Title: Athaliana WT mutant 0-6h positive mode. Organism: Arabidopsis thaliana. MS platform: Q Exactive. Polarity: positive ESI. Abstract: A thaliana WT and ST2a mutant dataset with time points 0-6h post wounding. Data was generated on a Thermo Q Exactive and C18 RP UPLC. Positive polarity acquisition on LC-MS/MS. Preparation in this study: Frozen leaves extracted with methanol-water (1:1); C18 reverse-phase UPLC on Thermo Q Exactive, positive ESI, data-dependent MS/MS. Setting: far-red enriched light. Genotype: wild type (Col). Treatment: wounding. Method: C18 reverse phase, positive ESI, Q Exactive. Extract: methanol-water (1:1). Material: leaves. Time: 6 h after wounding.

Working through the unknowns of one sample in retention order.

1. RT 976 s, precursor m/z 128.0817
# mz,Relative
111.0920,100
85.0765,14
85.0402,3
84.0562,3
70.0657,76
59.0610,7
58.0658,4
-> Best ion formula, uncertain: C5H10N3O+.

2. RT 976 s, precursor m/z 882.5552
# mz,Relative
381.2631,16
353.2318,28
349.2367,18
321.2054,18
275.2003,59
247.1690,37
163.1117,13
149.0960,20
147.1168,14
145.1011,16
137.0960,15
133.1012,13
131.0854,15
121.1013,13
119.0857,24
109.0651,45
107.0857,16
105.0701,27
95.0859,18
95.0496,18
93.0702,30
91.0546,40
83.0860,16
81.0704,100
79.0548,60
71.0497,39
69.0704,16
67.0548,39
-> Small ions: 147.1168 C11H15+, 145.1011 C11H13+, 133.1012 C10H13+, 131.0854 C10H11+, 121.1013 C9H13+, 119.0857 C9H11+, 109.0651 C7H9O+, 107.0857 C8H11+, 105.0701 C8H9+, 95.0859 C7H11+, 95.0496 C6H7O+, 93.0702 C7H9+, 91.0546 C7H7+, 83.0860 C6H11+, 81.0704 C6H9+, 79.0548 C6H7+, 71.0497 C4H7O+, 69.0704 C5H9+, 67.0548 C5H7+. No confident formula. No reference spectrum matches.

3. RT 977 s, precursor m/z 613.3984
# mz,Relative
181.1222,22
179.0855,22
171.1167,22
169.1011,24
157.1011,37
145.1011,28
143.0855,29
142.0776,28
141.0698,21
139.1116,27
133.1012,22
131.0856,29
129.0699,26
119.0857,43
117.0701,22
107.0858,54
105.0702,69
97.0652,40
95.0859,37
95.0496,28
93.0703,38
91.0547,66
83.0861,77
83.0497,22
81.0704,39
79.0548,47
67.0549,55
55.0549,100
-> Small ions: 171.1167 C13H15+, 169.1011 C13H13+, 157.1011 C12H13+, 145.1011 C11H13+, 143.0855 C11H11+, 141.0698 C11H9+, 133.1012 C10H13+, 131.0856 C10H11+, 129.0699 C10H9+, 119.0857 C9H11+, 117.0701 C9H9+, 107.0858 C8H11+, 105.0702 C8H9+, 97.0652 C6H9O+, 95.0859 C7H11+, 95.0496 C6H7O+, 93.0703 C7H9+, 91.0547 C7H7+, 83.0861 C6H11+, 83.0497 C5H7O+, 81.0704 C6H9+, 79.0548 C6H7+, 67.0549 C5H7+, 55.0549 C4H7+. Ranked ion formulas (unconfirmed): C39H53N2O4+ (score 0.29, explains 100%). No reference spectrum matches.

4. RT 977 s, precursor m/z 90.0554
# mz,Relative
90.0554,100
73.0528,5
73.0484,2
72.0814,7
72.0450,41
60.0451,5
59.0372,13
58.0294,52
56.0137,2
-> Best ion formula, uncertain: C3H8NO2+. Confidence 0.80.
Possible structures for C3H7NO2 [M+H]+ (probability): Lactamide, CC(O)C(N)=O, p=0.12; not listed, p=0.88
Assigned peaks: 90.0554 = C3H8NO2+ precursor; 72.0450 = C3H6NO+; 60.0451 = C2H6NO+; 58.0294 = C2H4NO+

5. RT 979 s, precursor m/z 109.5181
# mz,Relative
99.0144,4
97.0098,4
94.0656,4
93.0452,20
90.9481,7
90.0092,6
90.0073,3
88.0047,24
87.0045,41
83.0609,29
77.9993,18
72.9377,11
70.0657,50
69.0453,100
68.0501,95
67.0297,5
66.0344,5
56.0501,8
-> No confident formula. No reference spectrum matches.

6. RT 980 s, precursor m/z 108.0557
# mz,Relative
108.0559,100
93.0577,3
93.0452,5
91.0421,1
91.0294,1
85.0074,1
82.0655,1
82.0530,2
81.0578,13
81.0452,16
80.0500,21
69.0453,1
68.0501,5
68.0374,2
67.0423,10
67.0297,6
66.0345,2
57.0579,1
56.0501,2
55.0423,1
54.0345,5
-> Composition C5H6N3+; not identified further. Confidence 0.96.
Assigned peaks: 108.0559 = C5H6N3+ precursor; 91.0294 = C5H3N2+; 81.0452 = C4H5N2+; 68.0501 = C4H6N+; 67.0297 = C3H3N2+; 66.0345 = C4H4N+; 54.0345 = C3H4N+

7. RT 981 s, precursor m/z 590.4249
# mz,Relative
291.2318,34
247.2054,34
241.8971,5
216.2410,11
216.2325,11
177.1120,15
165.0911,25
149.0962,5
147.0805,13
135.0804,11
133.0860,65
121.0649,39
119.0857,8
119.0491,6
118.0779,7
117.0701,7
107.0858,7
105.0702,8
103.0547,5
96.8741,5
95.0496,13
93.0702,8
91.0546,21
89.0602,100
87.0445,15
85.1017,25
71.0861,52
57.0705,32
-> [M+NH4]+ of C31H56O9; a weak lead is CCCCCCCCCc1ccc(OCCOCCOCCOCCOCCOCCOCCOCCO)cc1 or something close to it. Confidence 0.52.
Possible structures for C31H56O9 [M+NH4]+ (probability): CCCCCCCCCc1ccc(OCCOCCOCCOCCOCCOCCOCCOCCO)cc1, p=0.33; CCCCCCC(C)(C)c1ccc(OCCOCCOCCOCCOCCOCCOCCOCCO)cc1, p=0.07; CCC(C)CCC(CC)c1ccc(OCCOCCOCCOCCOCCOCCOCCOCCO)cc1, p=0.03; not listed, p=0.57
Assigned peaks: 291.2318 = C19H31O2+; 247.2054 = C17H27O+; 216.2325 = C13H30NO+; 165.0911 = C10H13O2+; 149.0962 = C10H13O+; 147.0805 = C10H11O+; 135.0804 = C9H11O+; 121.0649 = C8H9O+; 119.0857 = C9H11+; 119.0491 = C8H7O+; 117.0701 = C9H9+; 107.0858 = C8H11+; 105.0702 = C8H9+; 103.0547 = C8H7+; 95.0496 = C6H7O+; 93.0702 = C7H9+; 91.0546 = C7H7+; 87.0445 = C4H7O2+; 85.1017 = C6H13+; 71.0861 = C5H11+; 57.0705 = C4H9+

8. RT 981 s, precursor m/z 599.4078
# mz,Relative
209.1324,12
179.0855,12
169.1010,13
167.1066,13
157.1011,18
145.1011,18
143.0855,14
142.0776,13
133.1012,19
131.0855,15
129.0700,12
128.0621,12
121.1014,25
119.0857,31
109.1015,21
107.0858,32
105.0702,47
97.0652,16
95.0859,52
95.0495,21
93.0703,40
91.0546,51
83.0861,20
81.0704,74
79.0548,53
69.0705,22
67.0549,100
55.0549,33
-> Ranked ion formulas (unconfirmed): C40H55O4+ (score 0.79, explains 100%); C33H60O7P+ (score 0.12, explains 100%). Top candidate: [M+H]+ of C40H54O4. Under C40H55O4+: assigned ions: 209.1324 C16H17+, 179.0855 C14H11+, 169.1010 C13H13+, 167.1066 C10H15O2+, 157.1011 C12H13+, 145.1011 C11H13+, 143.0855 C11H11+, 133.1012 C10H13+, 131.0855 C10H11+, 129.0700 C10H9+, 121.1014 C9H13+, 119.0857 C9H11+, 109.1015 C8H13+, 107.0858 C8H11+, 105.0702 C8H9+, 97.0652 C6H9O+, 95.0859 C7H11+, 95.0495 C6H7O+, 93.0703 C7H9+, 91.0546 C7H7+, 83.0861 C6H11+, 81.0704 C6H9+, 79.0548 C6H7+, 69.0705 C5H9+, 67.0549 C5H7+, 55.0549 C4H7+. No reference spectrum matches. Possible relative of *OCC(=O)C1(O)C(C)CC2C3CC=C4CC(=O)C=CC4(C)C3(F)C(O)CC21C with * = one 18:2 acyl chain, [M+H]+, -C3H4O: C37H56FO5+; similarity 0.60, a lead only.

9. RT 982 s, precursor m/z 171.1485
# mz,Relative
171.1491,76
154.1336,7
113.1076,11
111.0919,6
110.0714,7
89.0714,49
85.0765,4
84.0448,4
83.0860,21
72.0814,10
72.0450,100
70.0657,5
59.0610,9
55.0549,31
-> Likely formula C9H18N2O ([M+H]+, ion C9H19N2O+). Confidence 0.87.
Possible structures for C9H18N2O [M+H]+ (probability): 3-Cyclohexyl-1,1-dimethylurea, CN(C)C(=O)NC1CCCCC1, p=0.27; not listed, p=0.73
Assigned peaks: 171.1491 = C9H19N2O+ precursor; 113.1076 = C6H13N2+; 111.0919 = C6H11N2+; 89.0714 = C3H9N2O+; 85.0765 = C4H9N2+; 83.0860 = C6H11+; 72.0814 = C4H10N+; 72.0450 = C3H6NO+; 70.0657 = C4H8N+; 59.0610 = C2H7N2+; 55.0549 = C4H7+

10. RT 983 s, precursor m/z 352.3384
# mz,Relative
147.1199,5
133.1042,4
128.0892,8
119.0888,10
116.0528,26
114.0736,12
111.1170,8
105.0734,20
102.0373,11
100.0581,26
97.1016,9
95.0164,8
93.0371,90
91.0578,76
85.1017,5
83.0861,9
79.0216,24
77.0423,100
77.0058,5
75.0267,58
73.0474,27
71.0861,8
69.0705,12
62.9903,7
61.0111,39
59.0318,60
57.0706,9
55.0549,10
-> Small ions: 111.1170 C8H15+, 97.1016 C7H13+, 85.1017 C6H13+, 83.0861 C6H11+, 71.0861 C5H11+, 69.0705 C5H9+, 57.0706 C4H9+, 55.0549 C4H7+. No confident formula. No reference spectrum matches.

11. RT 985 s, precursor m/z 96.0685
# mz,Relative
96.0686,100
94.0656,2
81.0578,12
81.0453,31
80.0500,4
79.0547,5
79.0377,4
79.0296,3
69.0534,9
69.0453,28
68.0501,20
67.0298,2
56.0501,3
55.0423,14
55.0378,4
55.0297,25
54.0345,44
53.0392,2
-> Small ions: 81.0453 C4H5N2+, 80.0500 C5H6N+, 69.0453 C3H5N2+, 68.0501 C4H6N+, 56.0501 C3H6N+, 55.0297 C2H3N2+, 54.0345 C3H4N+. No confident formula. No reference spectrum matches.

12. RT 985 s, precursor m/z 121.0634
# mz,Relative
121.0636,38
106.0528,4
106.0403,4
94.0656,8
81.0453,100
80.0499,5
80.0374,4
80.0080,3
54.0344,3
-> Small ions: 81.0453 C4H5N2+, 80.0499 C5H6N+. No confident formula. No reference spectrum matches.

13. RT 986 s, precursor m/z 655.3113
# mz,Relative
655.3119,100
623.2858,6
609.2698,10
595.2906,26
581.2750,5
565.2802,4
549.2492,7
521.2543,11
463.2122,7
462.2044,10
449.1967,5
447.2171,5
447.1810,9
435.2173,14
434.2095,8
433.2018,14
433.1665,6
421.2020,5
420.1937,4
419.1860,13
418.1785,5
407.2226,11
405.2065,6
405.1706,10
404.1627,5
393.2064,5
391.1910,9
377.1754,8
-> Likely formula C37H42N4O7 ([M+H]+, ion C37H43N4O7+). Confidence 0.87.
Assigned peaks: 655.3119 = C37H43N4O7+ precursor; 623.2858 = C36H39N4O6+; 609.2698 = C35H37N4O6+; 595.2906 = C35H39N4O5+; 581.2750 = C34H37N4O5+; 462.2044 = C26H28N3O5+; 447.2171 = C28H31O5+; 434.2095 = C25H28N3O4+; 420.1937 = C24H26N3O4+; 418.1785 = C24H24N3O4+; 405.2065 = C26H29O4+; 404.1627 = C23H22N3O4+; 393.2064 = C25H29O4+; 391.1910 = C25H27O4+; 377.1754 = C24H25O4+

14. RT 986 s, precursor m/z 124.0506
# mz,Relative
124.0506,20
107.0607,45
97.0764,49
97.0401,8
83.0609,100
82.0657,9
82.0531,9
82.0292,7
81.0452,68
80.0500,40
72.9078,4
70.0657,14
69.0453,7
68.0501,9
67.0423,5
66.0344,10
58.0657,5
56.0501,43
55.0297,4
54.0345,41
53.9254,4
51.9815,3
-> Likely formula C5H5N3O ([M+H]+, ion C5H6N3O+).

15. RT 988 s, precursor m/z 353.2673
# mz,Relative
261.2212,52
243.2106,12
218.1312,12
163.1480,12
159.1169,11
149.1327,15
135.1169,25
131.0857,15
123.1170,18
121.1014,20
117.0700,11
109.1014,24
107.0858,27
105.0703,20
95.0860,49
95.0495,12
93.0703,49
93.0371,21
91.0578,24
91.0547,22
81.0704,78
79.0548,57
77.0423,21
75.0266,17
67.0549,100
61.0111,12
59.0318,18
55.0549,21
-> Tentatively the lipid MG 18:3 (C21H36O4, [M+H]+). Confidence 0.55.
Assigned peaks: 261.2212 = C18H29O+; 243.2106 = C18H27+; 163.1480 = C12H19+; 159.1169 = C12H15+; 149.1327 = C11H17+; 135.1169 = C10H15+; 131.0857 = C10H11+; 123.1170 = C9H15+; 121.1014 = C9H13+; 117.0700 = C9H9+; 109.1014 = C8H13+; 107.0858 = C8H11+; 105.0703 = C8H9+; 95.0860 = C7H11+; 95.0495 = C6H7O+; 93.0703 = C7H9+; 91.0547 = C7H7+; 81.0704 = C6H9+; 79.0548 = C6H7+; 67.0549 = C5H7+; 55.0549 = C4H7+

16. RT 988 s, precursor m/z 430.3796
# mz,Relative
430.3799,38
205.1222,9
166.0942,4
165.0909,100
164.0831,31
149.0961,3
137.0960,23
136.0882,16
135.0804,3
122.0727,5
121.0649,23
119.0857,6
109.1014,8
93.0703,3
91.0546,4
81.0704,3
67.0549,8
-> Small ions: 119.0857 C9H11+, 109.1014 C8H13+, 67.0549 C5H7+. No confident formula. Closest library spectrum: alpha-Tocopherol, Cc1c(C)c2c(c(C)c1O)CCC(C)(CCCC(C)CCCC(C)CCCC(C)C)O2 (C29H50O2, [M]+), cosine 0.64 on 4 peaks; too weak to name it.

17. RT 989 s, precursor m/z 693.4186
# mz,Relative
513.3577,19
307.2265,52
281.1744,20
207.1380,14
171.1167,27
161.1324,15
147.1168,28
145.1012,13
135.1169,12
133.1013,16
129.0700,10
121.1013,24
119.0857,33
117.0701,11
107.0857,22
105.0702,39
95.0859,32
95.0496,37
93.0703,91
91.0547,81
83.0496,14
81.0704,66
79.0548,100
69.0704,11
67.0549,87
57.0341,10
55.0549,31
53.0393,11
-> Best ion formula, uncertain: C38H61O11+. Confidence 0.59.
Assigned peaks: 513.3577 = C32H49O5+; 307.2265 = C19H31O3+; 281.1744 = C16H25O4+; 207.1380 = C13H19O2+; 171.1167 = C13H15+; 161.1324 = C12H17+; 147.1168 = C11H15+; 145.1012 = C11H13+; 135.1169 = C10H15+; 133.1013 = C10H13+; 129.0700 = C10H9+; 121.1013 = C9H13+; 119.0857 = C9H11+; 117.0701 = C9H9+; 107.0857 = C8H11+; 105.0702 = C8H9+; 95.0859 = C7H11+; 95.0496 = C6H7O+; 93.0703 = C7H9+; 91.0547 = C7H7+; 83.0496 = C5H7O+; 81.0704 = C6H9+; 79.0548 = C6H7+; 69.0704 = C5H9+; 67.0549 = C5H7+; 57.0341 = C3H5O+; 55.0549 = C4H7+; 53.0393 = C4H5+

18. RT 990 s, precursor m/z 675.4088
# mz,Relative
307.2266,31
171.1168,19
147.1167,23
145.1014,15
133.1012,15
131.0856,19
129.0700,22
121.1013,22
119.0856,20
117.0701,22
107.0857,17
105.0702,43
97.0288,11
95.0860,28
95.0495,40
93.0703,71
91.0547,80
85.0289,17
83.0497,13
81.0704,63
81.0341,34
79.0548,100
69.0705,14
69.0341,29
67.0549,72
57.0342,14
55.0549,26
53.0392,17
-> Best ion formula, uncertain: C38H59O10+. This ion alone may not settle the call. Confidence 0.66.
Assigned peaks: 307.2266 = C19H31O3+; 171.1168 = C13H15+; 147.1167 = C11H15+; 145.1014 = C11H13+; 133.1012 = C10H13+; 131.0856 = C10H11+; 129.0700 = C10H9+; 121.1013 = C9H13+; 119.0856 = C9H11+; 117.0701 = C9H9+; 107.0857 = C8H11+; 105.0702 = C8H9+; 97.0288 = C5H5O2+; 95.0860 = C7H11+; 95.0495 = C6H7O+; 93.0703 = C7H9+; 91.0547 = C7H7+; 85.0289 = C4H5O2+; 83.0497 = C5H7O+; 81.0704 = C6H9+; 81.0341 = C5H5O+; 79.0548 = C6H7+; 69.0705 = C5H9+; 69.0341 = C4H5O+; 67.0549 = C5H7+; 57.0342 = C3H5O+; 55.0549 = C4H7+; 53.0392 = C4H5+

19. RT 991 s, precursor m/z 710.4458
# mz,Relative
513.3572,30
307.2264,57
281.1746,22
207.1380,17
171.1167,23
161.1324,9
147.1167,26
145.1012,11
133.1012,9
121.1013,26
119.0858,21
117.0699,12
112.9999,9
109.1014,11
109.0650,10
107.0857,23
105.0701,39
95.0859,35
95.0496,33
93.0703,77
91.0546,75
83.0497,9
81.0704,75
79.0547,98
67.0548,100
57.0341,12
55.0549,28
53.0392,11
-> Likely formula C38H60O11 ([M+NH4]+, ion C38H64NO11+). Confidence 0.76.
Assigned peaks: 513.3572 = C32H49O5+; 307.2264 = C19H31O3+; 281.1746 = C16H25O4+; 207.1380 = C13H19O2+; 171.1167 = C13H15+; 161.1324 = C12H17+; 147.1167 = C11H15+; 145.1012 = C11H13+; 133.1012 = C10H13+; 121.1013 = C9H13+; 119.0858 = C9H11+; 117.0699 = C9H9+; 109.1014 = C8H13+; 109.0650 = C7H9O+; 107.0857 = C8H11+; 105.0701 = C8H9+; 95.0859 = C7H11+; 95.0496 = C6H7O+; 93.0703 = C7H9+; 91.0546 = C7H7+; 83.0497 = C5H7O+; 81.0704 = C6H9+; 79.0547 = C6H7+; 67.0548 = C5H7+; 57.0341 = C3H5O+; 55.0549 = C4H7+; 53.0392 = C4H5+
